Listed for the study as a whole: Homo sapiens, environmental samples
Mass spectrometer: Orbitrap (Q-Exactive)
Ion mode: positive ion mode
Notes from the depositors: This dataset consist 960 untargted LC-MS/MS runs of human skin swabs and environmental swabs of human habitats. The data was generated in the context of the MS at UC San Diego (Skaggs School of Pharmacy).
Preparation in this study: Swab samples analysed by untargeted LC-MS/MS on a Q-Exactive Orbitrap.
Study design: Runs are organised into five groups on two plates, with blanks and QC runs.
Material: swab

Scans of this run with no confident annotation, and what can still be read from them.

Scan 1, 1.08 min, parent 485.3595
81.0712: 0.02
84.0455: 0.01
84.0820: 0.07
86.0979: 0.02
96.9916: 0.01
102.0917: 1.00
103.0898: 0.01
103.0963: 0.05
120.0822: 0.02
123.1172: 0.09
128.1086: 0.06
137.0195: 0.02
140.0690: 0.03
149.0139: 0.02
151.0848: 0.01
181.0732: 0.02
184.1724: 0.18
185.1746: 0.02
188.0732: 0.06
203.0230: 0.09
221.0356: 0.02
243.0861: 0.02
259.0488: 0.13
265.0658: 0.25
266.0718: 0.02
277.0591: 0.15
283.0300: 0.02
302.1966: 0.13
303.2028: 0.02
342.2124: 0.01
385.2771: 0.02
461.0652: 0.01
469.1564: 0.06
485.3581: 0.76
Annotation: [M+H]+ of C26H48N2O6; best candidate, uncertain: CC1(C)CC(OC(=O)CCC(=O)OC2CC(C)(C)N(CCO)C(C)(C)C2)CC(C)(C)N1CCO. Confidence 0.68.
Structure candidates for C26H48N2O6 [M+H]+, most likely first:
CC1(C)CC(OC(=O)CCC(=O)OC2CC(C)(C)N(CCO)C(C)(C)C2)CC(C)(C)N1CCO: 0.68
CCON1C(C)(C)CC(OC(=O)CCC(=O)OC2CC(C)(C)N(OCC)C(C)(C)C2)CC1(C)C: 0.04
other: 0.28
Fragment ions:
102.0917 C5H12NO+
123.1172 C9H15+
302.1966 C15H28NO5+ (loss of C11H21NO)
485.3581 C26H49N2O6+ (precursor)

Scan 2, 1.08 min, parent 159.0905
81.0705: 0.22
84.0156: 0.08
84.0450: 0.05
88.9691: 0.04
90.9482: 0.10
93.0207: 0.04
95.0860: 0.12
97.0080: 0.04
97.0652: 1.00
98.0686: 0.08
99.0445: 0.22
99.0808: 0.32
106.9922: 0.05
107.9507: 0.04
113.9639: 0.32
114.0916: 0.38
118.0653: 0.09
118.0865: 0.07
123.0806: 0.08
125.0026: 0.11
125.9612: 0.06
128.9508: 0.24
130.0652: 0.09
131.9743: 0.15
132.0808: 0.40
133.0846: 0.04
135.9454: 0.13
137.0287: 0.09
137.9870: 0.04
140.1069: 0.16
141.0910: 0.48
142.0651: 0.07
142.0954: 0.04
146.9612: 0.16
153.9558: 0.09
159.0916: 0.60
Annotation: Neutral losses: HCN to 132.0808. Fragments with one fitting formula: 142.0651 C10H8N+, 132.0808 C9H10N+, 130.0652 C9H8N+, 118.0865 C5H12NO2+, 118.0653 C8H8N+, 114.0916 C6H12NO+, 99.0808 C6H11O+, 99.0445 C5H7O2+, 97.0652 C6H9O+, 95.0860 C7H11+, 81.0705 C6H9+. No confident formula. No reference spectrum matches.

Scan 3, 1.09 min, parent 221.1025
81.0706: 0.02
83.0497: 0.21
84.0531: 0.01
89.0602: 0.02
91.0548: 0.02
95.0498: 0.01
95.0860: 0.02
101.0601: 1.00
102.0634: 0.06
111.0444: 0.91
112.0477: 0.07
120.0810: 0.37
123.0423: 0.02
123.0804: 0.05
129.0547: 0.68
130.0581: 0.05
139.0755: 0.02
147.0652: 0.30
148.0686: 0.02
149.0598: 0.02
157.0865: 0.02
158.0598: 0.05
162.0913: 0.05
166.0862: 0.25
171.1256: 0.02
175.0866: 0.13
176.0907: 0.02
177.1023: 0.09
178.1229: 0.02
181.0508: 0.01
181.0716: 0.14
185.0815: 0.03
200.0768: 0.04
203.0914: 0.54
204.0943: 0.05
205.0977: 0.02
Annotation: Neutral losses: H2O to 203.0914. Ranked ion formulas (unconfirmed): C9H17O6+, score 0.84. The first would be C9H16O6 as [M+H]+. Assuming C9H17O6+: assigned ions: 203.0914 C9H15O5+, 181.0716 C6H13O6+, 147.0652 C6H11O4+, 129.0547 C6H9O3+, 123.0804 C8H11O+, 111.0444 C6H7O2+, 101.0601 C5H9O2+, 83.0497 C5H7O+. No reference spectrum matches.

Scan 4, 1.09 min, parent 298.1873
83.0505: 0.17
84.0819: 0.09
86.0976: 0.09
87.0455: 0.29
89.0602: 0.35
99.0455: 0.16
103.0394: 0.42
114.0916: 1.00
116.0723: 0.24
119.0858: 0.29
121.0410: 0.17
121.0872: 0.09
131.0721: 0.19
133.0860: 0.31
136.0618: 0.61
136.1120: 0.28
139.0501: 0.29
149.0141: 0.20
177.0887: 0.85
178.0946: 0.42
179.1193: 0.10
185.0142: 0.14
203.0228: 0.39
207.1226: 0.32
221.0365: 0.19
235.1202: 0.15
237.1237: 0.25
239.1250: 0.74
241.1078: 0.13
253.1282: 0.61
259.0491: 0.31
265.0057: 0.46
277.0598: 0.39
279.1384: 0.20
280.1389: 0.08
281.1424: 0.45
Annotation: Fragments with one fitting formula: 139.0501 C6H7N2O2+, 136.1120 C9H14N+, 136.0618 C5H6N5+, 133.0860 C6H13O3+, 119.0858 C9H11+, 114.0916 C6H12NO+, 89.0602 C4H9O2+. Possible markers: 136.0618 (protonated adenine), 133.0860 (polyethylene glycol unit), 89.0602 (polyethylene glycol unit). No confident formula. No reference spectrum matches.

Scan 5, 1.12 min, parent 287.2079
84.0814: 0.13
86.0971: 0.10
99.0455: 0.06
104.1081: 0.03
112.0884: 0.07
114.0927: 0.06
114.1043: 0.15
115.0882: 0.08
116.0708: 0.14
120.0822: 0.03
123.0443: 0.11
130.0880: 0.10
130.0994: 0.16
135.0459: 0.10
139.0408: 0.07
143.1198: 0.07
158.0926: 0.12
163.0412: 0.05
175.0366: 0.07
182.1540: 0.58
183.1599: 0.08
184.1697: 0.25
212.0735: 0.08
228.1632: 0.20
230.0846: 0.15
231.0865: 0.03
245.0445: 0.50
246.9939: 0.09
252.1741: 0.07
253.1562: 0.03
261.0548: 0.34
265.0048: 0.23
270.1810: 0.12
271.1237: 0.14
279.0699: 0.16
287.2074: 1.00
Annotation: Neutral losses: NH3 to 270.1810. Fragments with one fitting formula: 158.0926 C6H12N3O2+, 116.0708 C5H10NO2+, 86.0971 C5H12N+, 84.0814 C5H10N+. Possible markers: 86.0971 (leucine or isoleucine immonium), 84.0814 (lysine or pipecolate immonium). No confident formula. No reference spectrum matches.

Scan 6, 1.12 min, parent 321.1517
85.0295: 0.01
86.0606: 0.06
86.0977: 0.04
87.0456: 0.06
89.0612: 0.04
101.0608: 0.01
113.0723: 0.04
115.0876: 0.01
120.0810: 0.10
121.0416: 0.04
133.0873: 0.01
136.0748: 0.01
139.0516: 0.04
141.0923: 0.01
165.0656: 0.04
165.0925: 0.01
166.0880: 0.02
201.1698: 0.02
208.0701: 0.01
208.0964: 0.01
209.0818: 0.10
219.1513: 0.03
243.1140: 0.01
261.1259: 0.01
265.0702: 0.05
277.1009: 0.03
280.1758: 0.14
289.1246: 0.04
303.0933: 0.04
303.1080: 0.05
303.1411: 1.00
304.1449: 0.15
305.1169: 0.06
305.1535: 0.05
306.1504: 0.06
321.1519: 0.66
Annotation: Neutral losses: H2O to 303.1411. Fragments with one fitting formula: 120.0810 C8H10N+, 86.0606 C4H8NO+. No confident formula. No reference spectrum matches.

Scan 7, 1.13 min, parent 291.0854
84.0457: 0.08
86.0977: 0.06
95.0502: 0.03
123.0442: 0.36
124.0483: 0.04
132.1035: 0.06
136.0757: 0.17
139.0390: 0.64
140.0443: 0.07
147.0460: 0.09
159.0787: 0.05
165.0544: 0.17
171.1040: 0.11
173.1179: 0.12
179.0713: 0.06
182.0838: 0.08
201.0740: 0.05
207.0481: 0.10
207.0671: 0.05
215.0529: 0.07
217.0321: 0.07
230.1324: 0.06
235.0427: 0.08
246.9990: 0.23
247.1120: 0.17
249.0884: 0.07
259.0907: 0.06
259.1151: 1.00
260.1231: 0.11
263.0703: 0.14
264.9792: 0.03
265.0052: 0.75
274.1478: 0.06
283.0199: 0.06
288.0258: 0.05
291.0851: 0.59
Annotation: Ion formula probably C15H15O6+. This scan alone may not settle the call. Some main peaks are unassigned, so the spectrum may be mixed.

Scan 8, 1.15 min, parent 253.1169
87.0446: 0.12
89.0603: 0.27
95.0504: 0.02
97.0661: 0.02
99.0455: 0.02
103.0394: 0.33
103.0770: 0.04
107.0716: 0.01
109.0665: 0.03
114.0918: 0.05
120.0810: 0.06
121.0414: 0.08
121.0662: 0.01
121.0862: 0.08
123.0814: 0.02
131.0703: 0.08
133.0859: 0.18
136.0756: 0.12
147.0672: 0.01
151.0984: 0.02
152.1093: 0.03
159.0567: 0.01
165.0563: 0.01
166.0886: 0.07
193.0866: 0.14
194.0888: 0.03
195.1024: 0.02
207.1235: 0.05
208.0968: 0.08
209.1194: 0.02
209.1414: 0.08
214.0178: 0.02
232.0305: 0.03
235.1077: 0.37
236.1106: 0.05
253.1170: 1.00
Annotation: Neutral losses: H2O to 235.1077, CH3NO to 208.0968. Fragments with one fitting formula: 151.0984 C7H11N4+, 136.0756 C8H10NO+, 133.0859 C6H13O3+, 131.0703 C6H11O3+, 121.0862 C5H13O3+, 120.0810 C8H10N+, 114.0918 C6H12NO+, 103.0394 C4H7O3+, 89.0603 C4H9O2+, 87.0446 C4H7O2+. Possible markers: 136.0756 (tyrosine immonium), 133.0859 (polyethylene glycol unit), 120.0810 (phenylalanine immonium). No confident formula. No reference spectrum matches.

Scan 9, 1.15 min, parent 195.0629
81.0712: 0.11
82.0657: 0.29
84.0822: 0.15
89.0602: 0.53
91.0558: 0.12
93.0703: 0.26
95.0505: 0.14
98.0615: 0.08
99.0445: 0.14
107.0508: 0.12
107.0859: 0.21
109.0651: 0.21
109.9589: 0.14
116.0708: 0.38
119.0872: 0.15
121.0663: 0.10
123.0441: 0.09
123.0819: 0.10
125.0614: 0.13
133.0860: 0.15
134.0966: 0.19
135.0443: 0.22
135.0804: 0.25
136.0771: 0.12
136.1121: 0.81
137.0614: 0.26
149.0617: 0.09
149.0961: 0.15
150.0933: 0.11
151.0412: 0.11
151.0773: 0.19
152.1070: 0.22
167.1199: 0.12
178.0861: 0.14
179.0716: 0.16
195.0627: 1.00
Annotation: Fragments with one fitting formula: 123.0441 C7H7O2+, 116.0708 C5H10NO2+, 109.0651 C7H9O+, 99.0445 C5H7O2+, 93.0703 C7H9+, 89.0602 C4H9O2+. Possible markers: 89.0602 (polyethylene glycol unit). No confident formula. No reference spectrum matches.

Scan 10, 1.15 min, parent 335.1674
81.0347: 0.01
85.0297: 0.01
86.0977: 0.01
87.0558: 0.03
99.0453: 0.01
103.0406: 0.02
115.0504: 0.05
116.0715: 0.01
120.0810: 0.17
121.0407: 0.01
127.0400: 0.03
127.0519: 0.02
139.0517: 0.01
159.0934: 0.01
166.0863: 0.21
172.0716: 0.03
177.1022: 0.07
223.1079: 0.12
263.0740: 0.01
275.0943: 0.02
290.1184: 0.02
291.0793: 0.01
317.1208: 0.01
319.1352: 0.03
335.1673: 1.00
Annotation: Fragments with one fitting formula: 172.0716 C6H10N3O3+, 120.0810 C8H10N+, 115.0504 C4H7N2O2+, 87.0558 C3H7N2O+. Possible markers: 120.0810 (phenylalanine immonium). No confident formula. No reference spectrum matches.

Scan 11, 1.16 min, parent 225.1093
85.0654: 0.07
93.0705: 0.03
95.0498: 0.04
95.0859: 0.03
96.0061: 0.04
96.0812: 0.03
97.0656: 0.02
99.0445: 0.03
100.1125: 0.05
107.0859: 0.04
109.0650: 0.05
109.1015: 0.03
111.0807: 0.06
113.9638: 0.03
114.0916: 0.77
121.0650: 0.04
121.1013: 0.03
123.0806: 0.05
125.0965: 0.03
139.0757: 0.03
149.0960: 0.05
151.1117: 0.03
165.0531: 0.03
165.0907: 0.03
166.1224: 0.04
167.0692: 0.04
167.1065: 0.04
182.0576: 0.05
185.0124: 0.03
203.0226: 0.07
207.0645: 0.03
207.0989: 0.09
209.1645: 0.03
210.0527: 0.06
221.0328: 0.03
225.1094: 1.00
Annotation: Ion formula probably C10H18NaO4+.

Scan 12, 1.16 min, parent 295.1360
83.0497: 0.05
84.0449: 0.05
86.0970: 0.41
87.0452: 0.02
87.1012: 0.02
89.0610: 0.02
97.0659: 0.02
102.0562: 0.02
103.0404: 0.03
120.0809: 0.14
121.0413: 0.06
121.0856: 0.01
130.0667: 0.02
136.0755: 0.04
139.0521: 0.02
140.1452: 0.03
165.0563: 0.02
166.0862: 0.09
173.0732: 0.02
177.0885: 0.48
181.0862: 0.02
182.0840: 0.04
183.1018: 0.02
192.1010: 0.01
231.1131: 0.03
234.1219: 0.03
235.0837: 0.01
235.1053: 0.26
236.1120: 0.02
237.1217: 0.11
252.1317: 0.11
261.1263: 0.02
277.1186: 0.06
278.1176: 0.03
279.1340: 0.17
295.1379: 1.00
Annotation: Neutral losses: HNCO to 252.1317. Fragments with one fitting formula: 86.0970 C5H12N+, 84.0449 C4H6NO+, 83.0497 C5H7O+. Possible markers: 86.0970 (leucine or isoleucine immonium). No confident formula. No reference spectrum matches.

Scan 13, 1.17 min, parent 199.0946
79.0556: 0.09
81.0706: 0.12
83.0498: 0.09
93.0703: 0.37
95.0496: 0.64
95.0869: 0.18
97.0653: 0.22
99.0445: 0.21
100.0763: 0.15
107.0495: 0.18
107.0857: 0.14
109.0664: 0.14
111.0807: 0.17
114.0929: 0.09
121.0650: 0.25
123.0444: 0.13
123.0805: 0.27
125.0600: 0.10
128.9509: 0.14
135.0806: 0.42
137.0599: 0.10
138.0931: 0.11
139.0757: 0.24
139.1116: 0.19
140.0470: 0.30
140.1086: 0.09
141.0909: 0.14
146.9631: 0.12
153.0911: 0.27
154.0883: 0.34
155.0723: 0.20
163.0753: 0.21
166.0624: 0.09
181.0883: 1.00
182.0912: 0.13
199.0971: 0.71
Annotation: Fragments with one fitting formula: 141.0909 C8H13O2+, 139.1116 C9H15O+, 135.0806 C9H11O+, 125.0600 C7H9O2+, 123.0805 C8H11O+, 123.0444 C7H7O2+. No confident formula. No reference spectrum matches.

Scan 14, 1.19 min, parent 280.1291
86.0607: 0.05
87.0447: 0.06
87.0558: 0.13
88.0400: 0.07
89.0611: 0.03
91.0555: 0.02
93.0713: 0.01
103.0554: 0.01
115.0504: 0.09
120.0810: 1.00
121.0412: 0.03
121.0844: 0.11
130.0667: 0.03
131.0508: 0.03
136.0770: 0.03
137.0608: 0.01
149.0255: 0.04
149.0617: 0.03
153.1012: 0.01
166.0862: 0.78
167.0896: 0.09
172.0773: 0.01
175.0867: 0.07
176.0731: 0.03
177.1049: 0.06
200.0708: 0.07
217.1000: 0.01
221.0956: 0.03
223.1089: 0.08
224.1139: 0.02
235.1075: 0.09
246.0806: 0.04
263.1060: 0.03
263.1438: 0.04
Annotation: [M+H]+ of C13H17N3O4; probably Gly-Gly-Phe, NCC(=O)NCC(=O)NC(Cc1ccccc1)C(=O)O or a near isomer. Class: Carboxylic acids and derivatives. Confidence 0.72.
Structure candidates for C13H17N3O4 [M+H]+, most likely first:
Gly-Gly-Phe, NCC(=O)NCC(=O)NC(Cc1ccccc1)C(=O)O: 0.72
other: 0.28
Fragment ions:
86.0607 C4H8NO+ (loss of C9H10N2O3)
87.0447 C4H7O2+ (loss of C9H11N3O2)
87.0558 C3H7N2O+ (loss of C10H11NO3)
88.0400 C3H6NO2+ (loss of C10H12N2O2)
115.0504 C4H7N2O2+ (loss of C9H11NO2)
120.0810 C8H10N+ (loss of C5H8N2O4)
166.0862 C9H12NO2+ (loss of C4H6N2O2)
175.0867 C10H11N2O+ (loss of C3H7NO3)
200.0708 C12H10NO2+ (loss of CH8N2O2)
223.1089 C11H15N2O3+ (loss of C2H3NO)
235.1075 C12H15N2O3+ (loss of CH3NO)

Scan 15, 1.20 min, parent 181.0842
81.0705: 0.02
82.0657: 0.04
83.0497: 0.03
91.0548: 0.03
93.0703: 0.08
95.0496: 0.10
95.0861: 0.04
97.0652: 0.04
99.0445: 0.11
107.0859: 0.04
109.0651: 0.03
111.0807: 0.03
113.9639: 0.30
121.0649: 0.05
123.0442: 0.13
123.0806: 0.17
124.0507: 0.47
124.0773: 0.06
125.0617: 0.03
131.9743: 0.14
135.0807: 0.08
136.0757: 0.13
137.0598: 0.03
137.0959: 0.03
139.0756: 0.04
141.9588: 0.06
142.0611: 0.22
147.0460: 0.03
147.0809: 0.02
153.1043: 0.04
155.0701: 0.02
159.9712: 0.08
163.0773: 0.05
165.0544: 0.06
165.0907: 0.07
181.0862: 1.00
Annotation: Ion C10H13O3+, likely [M+H]+ of C10H12O3; structure open.

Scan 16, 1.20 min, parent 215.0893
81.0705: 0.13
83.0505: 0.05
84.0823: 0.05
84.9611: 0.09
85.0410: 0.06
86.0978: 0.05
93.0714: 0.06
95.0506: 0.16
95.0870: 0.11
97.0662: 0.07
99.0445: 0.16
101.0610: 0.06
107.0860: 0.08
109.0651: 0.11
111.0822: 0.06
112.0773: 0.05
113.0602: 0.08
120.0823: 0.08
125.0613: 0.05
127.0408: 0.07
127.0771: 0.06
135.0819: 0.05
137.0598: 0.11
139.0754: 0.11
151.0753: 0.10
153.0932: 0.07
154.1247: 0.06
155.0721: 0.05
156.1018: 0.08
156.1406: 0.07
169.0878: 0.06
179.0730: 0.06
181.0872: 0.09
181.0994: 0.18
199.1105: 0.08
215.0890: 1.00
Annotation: No confident formula. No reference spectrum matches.
